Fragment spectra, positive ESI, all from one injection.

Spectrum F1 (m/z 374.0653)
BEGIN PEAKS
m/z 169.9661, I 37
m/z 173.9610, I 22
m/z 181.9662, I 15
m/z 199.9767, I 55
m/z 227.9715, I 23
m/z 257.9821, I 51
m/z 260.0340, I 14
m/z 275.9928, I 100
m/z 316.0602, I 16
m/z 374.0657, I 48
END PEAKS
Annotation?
Probably not a sample metabolite as such: iron adduct ion, FeC14H22O8+. Eluted at 480 s.

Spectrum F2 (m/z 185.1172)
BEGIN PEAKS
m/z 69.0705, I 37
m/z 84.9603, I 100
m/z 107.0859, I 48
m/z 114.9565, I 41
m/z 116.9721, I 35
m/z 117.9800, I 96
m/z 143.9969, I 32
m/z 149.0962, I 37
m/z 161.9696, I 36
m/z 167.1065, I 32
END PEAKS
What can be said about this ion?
Best ion formula, uncertain: C10H17O3+. The call may need more than this one scan. Some main peaks are unassigned, so the spectrum may be mixed. Eluted at 483 s.

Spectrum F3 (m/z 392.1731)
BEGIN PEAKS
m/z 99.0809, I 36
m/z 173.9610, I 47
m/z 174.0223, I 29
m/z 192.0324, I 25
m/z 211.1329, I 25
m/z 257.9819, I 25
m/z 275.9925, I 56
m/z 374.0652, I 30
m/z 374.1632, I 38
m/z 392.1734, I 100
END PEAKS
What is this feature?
Best ion formula, uncertain: C17H30NO7S+. A better scan would help confirm this. Eluted at 479 s.
Peak assignments: 392.1734 C17H30NO7S+ (precursor); 374.1632 C17H28NO6S+; 211.1329 C12H19O3+; 192.0324 C6H10NO4S+; 174.0223 C6H8NO3S+; 99.0809 C6H11O+

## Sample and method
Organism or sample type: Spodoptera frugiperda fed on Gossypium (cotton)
Mass spectrometer: Q Exactive
Preparation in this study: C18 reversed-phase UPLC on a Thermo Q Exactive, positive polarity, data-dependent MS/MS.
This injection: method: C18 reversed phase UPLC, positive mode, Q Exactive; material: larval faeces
Title: Massive Cotton pos gutcontent faeces
